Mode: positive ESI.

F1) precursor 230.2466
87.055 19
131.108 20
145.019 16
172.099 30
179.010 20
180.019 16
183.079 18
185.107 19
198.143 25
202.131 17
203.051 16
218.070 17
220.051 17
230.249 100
No annotation. Eluted at 5.1 min.

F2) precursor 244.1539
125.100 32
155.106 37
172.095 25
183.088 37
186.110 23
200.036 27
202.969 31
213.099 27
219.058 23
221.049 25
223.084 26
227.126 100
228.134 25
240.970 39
Tentative composition C12H22NO4+. Eluted at 5.2 min.

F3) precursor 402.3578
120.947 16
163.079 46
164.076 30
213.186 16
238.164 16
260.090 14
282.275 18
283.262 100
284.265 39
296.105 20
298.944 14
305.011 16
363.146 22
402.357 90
Tentative composition C23H48NO4+. Some main peaks are unassigned, so the spectrum may be mixed. Eluted at 6.2 min.

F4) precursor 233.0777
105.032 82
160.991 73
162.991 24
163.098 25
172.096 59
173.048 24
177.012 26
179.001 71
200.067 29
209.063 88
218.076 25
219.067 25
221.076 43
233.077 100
Tentative composition C11H14NaO4+. Another ion of the same compound would help confirm this. Some main peaks are unassigned, so the spectrum may be mixed. Eluted at 6.2 min.

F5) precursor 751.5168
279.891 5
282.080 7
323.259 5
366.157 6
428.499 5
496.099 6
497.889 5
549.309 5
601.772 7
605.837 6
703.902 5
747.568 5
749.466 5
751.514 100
Tentative composition C37H76NaO13+. Another ion of the same compound would help confirm this. Eluted at 6.7 min.

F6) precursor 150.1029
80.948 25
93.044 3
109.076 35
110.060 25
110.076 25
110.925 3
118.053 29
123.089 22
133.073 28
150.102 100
Ion formula C8H12N3+; adduct and structure open. Eluted at 9.6 min.

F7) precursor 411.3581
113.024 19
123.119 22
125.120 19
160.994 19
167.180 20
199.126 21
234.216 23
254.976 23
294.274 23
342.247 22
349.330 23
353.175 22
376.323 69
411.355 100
Losses from the precursor: H2O + NH3 to 376.323. Low-mass fragments fit 167.180 C12H23+, 113.024 C5H5O3+. Eluted at 5.9 min.

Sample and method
Organism or sample type: Homo sapiens
Instrument: maXis (Bruker Daltonics maXis series)
Preparation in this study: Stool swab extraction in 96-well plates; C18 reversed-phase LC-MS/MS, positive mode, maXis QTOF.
Material: human stool
Title: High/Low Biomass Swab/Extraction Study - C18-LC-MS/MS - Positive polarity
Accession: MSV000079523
